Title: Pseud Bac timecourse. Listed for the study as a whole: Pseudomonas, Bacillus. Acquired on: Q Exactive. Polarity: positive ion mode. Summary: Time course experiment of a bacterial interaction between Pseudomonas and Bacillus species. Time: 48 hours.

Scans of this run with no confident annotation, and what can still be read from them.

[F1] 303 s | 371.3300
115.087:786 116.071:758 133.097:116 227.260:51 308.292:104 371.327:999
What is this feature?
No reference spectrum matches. Formula: undetermined. By mass alone: 133.097 C5H13N2O2+, 116.071 C5H10NO2+, 115.087 C5H11N2O+.

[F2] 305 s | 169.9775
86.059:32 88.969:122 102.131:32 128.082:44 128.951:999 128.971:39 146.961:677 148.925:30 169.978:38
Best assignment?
Reads as inorganic or metal-containing ion.

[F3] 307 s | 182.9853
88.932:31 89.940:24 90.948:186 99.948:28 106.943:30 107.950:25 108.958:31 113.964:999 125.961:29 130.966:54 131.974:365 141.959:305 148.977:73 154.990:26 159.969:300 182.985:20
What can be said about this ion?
Reads as inorganic or metal-containing ion.

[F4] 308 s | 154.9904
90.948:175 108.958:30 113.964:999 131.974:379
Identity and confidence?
Reads as inorganic or metal-containing ion.

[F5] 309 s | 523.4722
81.070:443[C6H9+] 83.086:237[C6H11+] 85.101:194[C6H13+] 91.034:45 95.085:529[C7H11+] 97.101:106[C7H13+] 109.101:237[C8H13+] 123.117:181[C9H15+] 184.073:45 252.272:47 264.707:48 345.786:43 392.189:53 510.838:60 523.472:999[precursor]
Annotation?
Tentative composition C33H63O4+.

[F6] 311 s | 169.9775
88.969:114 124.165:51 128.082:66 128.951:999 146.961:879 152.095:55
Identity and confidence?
Reads as inorganic or metal-containing ion.

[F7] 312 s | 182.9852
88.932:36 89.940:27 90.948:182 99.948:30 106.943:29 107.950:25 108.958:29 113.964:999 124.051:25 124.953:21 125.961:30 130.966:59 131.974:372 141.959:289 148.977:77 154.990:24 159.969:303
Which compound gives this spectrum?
Reads as inorganic or metal-containing ion.

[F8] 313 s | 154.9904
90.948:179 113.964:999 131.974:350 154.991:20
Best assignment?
Reads as inorganic or metal-containing ion.
